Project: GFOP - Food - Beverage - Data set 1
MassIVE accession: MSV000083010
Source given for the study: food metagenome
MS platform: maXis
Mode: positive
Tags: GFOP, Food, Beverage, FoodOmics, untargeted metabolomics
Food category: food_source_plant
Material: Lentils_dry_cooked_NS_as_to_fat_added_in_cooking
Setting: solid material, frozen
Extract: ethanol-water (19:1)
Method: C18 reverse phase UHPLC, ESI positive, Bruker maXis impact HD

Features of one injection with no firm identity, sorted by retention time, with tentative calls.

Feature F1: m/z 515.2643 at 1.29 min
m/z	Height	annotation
182.0584	462	C10H9NNaO+
183.0571	54
210.0517	1000	C8H8N3O4+
211.0553	121
269.1258	994
270.1280	189
Interpretation: Tentative composition C28H36N4NaO4+. Confidence 0.53.

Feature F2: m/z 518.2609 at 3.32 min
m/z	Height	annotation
109.0286	93	C6H5O2+
117.0723	46
119.0849	54	C9H11+
127.0390	122	C6H7O3+
135.1180	63	C10H15+
145.0644	228	C10H9O+
145.1025	144
146.0693	50
148.0961	96	C6H14NO3+
163.0621	50
163.1132	122
173.0961	253	C12H13O+
174.0999	71
191.1070	573	C12H15O2+
192.1088	134
207.1384	57	C13H19O2+
320.1892	44
338.1943	65
353.1604	427	C18H25O7+
354.1567	60
482.2399	43	C24H36NO9+ loss of 2 H2O
500.2507	1000	C24H38NO10+ loss of H2O
501.2516	289
502.2547	43
Interpretation: Tentative composition C24H40NO11+. This ion alone may not settle the call. Confidence 0.50.

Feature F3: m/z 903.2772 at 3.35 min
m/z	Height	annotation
129.0547	58	C6H9O3+
147.0654	46	C6H11O4+
287.0554	1000	C15H11O6+
288.0589	165
433.1136	550	C21H21O10+
434.1174	131
595.1671	46	C27H31O15+
Interpretation: [M+H]+ of C39H50O24; a weak lead is CC1OC(OCC2OC(OC3C(Oc4c(-c5ccc(O)cc5)oc5cc(OC6OC(C)C(O)C(O)C6O)cc(O)c5c4=O)OC(CO)C(O)C3O)C(O)C(O)C2O)C(O)C(O)C1O or something close to it. Confidence 0.53.
Candidates for C39H50O24 [M+H]+, with the chance of each: CC1OC(Oc2c(-c3ccc(O)cc3)oc3cc(OC4OC(C)C(O)C(O)C4OC4OC(CO)C(O)C(O)C4OC4OC(CO)C(O)C(O)C4O)cc(O)c3c2=O)C(O)C(O)C1O (13%) | CC1OC(OCC2OC(OC3C(Oc4c(-c5ccc(O)cc5)oc5cc(OC6OC(C)C(O)C(O)C6O)cc(O)c5c4=O)OC(CO)C(O)C3O)C(O)C(O)C2O)C(O)C(O)C1O (8%) | CC1OC(OC2C(O)C(C)OC(Oc3cc(O)c4c(=O)c(OC5OC(COC6OC(CO)C(O)C(O)C6O)C(O)C(O)C5O)c(-c5ccc(O)cc5)oc4c3)C2O)C(O)C(O)C1O (7%) | CC1OC(Oc2cc(O)c3c(=O)c(OC4OC(C)C(OC5OC(CO)C(O)C(O)C5O)C(O)C4O)c(-c4ccc(O)cc4)oc3c2)C(O)C(O)C1OC1OC(CO)C(O)C(O)C1O (4%) | not listed (68%)

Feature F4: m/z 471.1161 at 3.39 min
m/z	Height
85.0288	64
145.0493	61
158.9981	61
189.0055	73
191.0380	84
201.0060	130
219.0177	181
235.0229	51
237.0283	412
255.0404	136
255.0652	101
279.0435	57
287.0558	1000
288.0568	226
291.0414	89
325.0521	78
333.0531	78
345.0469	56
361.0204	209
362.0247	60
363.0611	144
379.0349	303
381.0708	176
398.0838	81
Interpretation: Reads as iron adduct ion (FeC16H31O12+). Confidence 0.71.

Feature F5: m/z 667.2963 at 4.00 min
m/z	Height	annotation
140.0720	64
145.0478	69
163.0579	49
166.0858	57	C9H12NO2+
272.0665	98	C13H10N3O4+
311.1414	54
313.1177	54
337.1198	536	C19H17N2O4+
338.1246	315	C16H20NO7+
339.1292	207	C13H23O10+
353.0930	58	C22H13N2O3+
369.1438	312	C20H21N2O5+
370.1478	165	C15H22N4O7+•
371.1618	152	C20H23N2O5+
452.2204	218
476.1794	56
477.2064	48	C32H29O4+
478.1945	363	C23H30N2O9+•
479.1948	112
510.2234	468	C27H32N3O7+
511.2240	214
558.0140	54
599.2459	49
617.2576	67
622.0298	1000
623.0331	191
635.2725	161	C33H39N4O9+ loss of CH4O
667.2900	69
Interpretation: Likely formula C34H42N4O10 ([M+H]+, ion C34H43N4O10+). Confidence 0.91.
Candidates for C34H42N4O10 [M+H]+, with the chance of each: COC(=O)C1C(=O)c2c([nH]c(CC3NC(=O)C(C)=C3CCO)c2C)C1c1[nH]c(CC2NC(=O)C(C(O)CO)=C2C)c(C)c1CCC(=O)O (in silico) (16%) | not listed (84%)

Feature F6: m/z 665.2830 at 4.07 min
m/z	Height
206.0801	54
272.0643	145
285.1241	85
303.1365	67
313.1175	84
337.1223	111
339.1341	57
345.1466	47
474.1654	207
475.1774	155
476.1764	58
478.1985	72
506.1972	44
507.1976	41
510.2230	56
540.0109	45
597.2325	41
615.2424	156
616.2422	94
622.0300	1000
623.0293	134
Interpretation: Tentative composition C34H41N4O10+. Much of the strong signal is not assigned to this ion.

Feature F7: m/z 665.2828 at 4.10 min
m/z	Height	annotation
204.0657	171	C11H10NO3+
272.0656	206
285.1242	160	C16H17N2O3+
303.1344	320	C16H19N2O4+
311.1411	221
313.1174	316
337.1201	685
338.1255	318
339.1321	370	C16H21NO7+•
345.1462	164	C18H21N2O5+
369.1440	202	C20H21N2O5+
371.1584	209	C17H25NO8+•
452.2194	952	C25H30N3O5+
453.2248	152
474.1656	635	C26H24N3O6+
475.1740	684	C26H25N3O6+•
476.1812	453	C26H26N3O6+
478.1967	443	C26H28N3O6+
479.1966	150
494.1946	164
510.2234	165	C27H32N3O7+
615.2438	1000	C33H35N4O8+ loss of CH6O2
616.2489	376
617.2509	157
622.0284	763
635.2703	578	C33H39N4O9+ loss of CH2O
636.2745	199
647.2701	145	C34H39N4O9+ loss of H2O
Interpretation: Likely formula C34H40N4O10 ([M+H]+, ion C34H41N4O10+). A better scan would help confirm this. Confidence 0.84.

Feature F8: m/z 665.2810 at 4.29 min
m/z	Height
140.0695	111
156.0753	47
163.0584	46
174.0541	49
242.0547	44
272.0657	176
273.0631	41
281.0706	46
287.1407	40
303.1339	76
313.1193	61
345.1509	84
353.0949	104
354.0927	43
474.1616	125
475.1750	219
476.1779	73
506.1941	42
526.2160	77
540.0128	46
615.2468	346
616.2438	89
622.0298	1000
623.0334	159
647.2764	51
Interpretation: Tentative composition C34H41N4O10+. Much of the strong signal is not assigned to this ion.

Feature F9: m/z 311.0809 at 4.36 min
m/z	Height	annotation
92.0503	119	C6H6N+ (*c1ccc(N)cc1)
108.0442	309	C6H6NO+
154.0619	107	C6H8N3O2+ (*Nc1cc(OC)nc(OC)n1)
155.0677	80
156.0107	372
156.0770	1000	C6H10N3O2+ (*Nc1cc(OC)nc(OC)n1)
157.0796	48
173.0582	71
218.0237	89	C6H8N3O4S+ (*S(=O)(=O)Nc1cc(OC)nc(OC)n1)
230.0807	45
245.1033	104	C12H13N4O2+ loss of H2O2S
311.0806	282	C12H15N4O4S+ (precursor)
Interpretation: Likely Sulfadimethoxine, COc1cc(NS(=O)(=O)c2ccc(N)cc2)nc(OC)n1 (C12H14N4O4S, [M+H]+). Confidence 0.79.
Candidates for C12H14N4O4S [M+H]+, with the chance of each: Sulfadimethoxine, COc1cc(NS(=O)(=O)c2ccc(N)cc2)nc(OC)n1 (79%) | sulphamoprine, COc1cc(OC)nc(NS(=O)(=O)c2ccc(N)cc2)n1 (9%) | Sulfadoxine, COc1ncnc(NS(=O)(=O)c2ccc(N)cc2)c1OC (5%) | not listed (7%)

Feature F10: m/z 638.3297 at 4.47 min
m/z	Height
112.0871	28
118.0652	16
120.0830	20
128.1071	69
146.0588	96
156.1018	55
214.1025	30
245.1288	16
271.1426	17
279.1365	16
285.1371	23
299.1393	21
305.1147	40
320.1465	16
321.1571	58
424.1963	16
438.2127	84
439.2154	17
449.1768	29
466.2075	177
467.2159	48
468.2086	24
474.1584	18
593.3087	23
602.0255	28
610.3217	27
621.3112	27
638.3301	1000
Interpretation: Mass differences fit CH3NO to 593.3087. Low-mass fragments fit 156.1018 C8H14NO2+, 128.1071 C7H14NO+, 118.0652 C8H8N+, 112.0871 C5H10N3+.

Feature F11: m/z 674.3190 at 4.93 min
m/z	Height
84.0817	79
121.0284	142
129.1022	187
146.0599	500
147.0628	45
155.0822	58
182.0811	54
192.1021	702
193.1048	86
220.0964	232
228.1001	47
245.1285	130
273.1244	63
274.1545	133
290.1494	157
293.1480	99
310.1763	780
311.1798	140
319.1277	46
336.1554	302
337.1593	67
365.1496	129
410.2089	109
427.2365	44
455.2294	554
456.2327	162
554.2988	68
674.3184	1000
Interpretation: Candidate ion formulas, none certain: C37H48N5O3S2+ 0.11. Low-mass fragments fit 155.0822 C7H11N2O2+, 146.0599 C9H8NO+, 129.1022 C6H13N2O+.

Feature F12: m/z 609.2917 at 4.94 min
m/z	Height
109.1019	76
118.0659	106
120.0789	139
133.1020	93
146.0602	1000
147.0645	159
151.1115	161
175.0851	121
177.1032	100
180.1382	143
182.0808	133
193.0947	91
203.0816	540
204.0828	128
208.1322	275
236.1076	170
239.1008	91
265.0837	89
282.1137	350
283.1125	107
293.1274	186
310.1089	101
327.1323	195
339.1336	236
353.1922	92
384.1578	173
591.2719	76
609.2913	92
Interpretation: Low-mass fragments fit 109.1019 C8H13+.

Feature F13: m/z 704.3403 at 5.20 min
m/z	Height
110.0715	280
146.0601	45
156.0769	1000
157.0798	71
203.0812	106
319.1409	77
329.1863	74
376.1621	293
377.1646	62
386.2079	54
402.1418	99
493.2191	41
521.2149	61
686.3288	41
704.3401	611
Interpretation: Candidate ion formulas, none certain: C35H50N3O12+ 0.52. Top candidate: [M+H]+ of C35H49N3O12. Under C35H50N3O12+: assigned ions: 686.3288 C35H48N3O11+, 521.2149 C25H33N2O10+, 493.2191 C24H33N2O9+, 386.2079 C21H28N3O4+, 376.1621 C16H26NO9+, 329.1863 C19H25N2O3+, 203.0812 C11H11N2O2+, 156.0769 C6H10N3O2+, 146.0601 C9H8NO+, 110.0715 C5H8N3+.

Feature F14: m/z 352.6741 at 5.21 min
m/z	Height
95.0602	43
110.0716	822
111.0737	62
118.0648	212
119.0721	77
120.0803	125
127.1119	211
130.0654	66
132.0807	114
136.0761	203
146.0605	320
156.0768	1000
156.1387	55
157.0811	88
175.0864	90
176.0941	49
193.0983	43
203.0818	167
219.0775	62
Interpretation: Low-mass fragments fit 136.0761 C8H10NO+, 132.0807 C9H10N+, 130.0654 C9H8N+, 127.1119 C8H15O+, 118.0648 C8H8N+, 110.0716 C5H8N3+. Often a marker: 136.0761 (tyrosine immonium), 110.0716 (histidine immonium); isomers are possible.

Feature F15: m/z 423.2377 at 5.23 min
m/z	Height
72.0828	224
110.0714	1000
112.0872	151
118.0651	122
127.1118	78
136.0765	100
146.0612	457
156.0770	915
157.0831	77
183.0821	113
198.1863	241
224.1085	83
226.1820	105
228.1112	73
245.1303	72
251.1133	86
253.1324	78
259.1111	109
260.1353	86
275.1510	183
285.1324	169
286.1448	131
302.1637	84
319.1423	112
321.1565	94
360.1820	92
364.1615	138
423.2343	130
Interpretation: Low-mass fragments fit 156.0770 C6H10N3O2+, 127.1118 C8H15O+, 118.0651 C8H8N+, 112.0872 C5H10N3+, 110.0714 C5H8N3+. Often a marker: 110.0714 (histidine immonium); isomers are possible.

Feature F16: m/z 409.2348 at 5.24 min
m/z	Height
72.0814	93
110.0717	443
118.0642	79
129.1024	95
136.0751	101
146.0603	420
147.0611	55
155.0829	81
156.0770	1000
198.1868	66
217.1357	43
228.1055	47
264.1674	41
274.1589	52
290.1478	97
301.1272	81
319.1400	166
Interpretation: Low-mass fragments fit 156.0770 C6H10N3O2+, 129.1024 C6H13N2O+, 110.0717 C5H8N3+, 72.0814 C4H10N+. Often a marker: 110.0717 (histidine immonium); isomers are possible.

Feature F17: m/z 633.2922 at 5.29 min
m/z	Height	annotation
432.1914	42	C25H26N3O4+
460.1870	429	C26H26N3O5+
461.1911	130
492.2131	1000	C27H30N3O6+
493.2167	318
494.2191	54
601.2662	51	C33H37N4O7+ loss of CH4O
Interpretation: Likely formula C34H40N4O8 ([M+H]+, ion C34H41N4O8+). A better scan would help confirm this. Confidence 0.87.
Candidates for C34H40N4O8 [M+H]+, with the chance of each: C=CC1=C(C)C(Cc2[nH]c(C3c4[nH]c(CC5NC(=O)C(C)=C5CCO)c(C)c4C(=O)C3C(=O)OC)c(CCC(=O)O)c2C)NC1=O (35%) | not listed (65%)

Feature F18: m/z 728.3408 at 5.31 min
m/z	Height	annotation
110.0714	275	C5H8N3+
146.0600	44	C9H8NO+
156.0769	1000	C6H10N3O2+
157.0796	74
203.0817	93	C11H11N2O2+
319.1404	70
353.1867	55	C21H25N2O3+
376.1623	275	C17H22N5O5+
377.1656	60
402.1417	91	C18H20N5O6+
410.2079	51	C23H28N3O4+
493.2205	42	C25H29N6O5+
521.2156	60	C26H29N6O6+
728.3401	538	C38H46N7O8+ (precursor)
Interpretation: Tentative composition C38H46N7O8+. Confidence 0.54.

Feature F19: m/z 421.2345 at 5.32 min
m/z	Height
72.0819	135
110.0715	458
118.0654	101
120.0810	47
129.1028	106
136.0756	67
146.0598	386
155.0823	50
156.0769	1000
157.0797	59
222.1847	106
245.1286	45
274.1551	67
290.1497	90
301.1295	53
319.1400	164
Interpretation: Low-mass fragments fit 156.0769 C6H10N3O2+, 146.0598 C9H8NO+, 136.0756 C8H10NO+, 129.1028 C6H13N2O+, 118.0654 C8H8N+, 110.0715 C5H8N3+. Often a marker: 110.0715 (histidine immonium); isomers are possible.
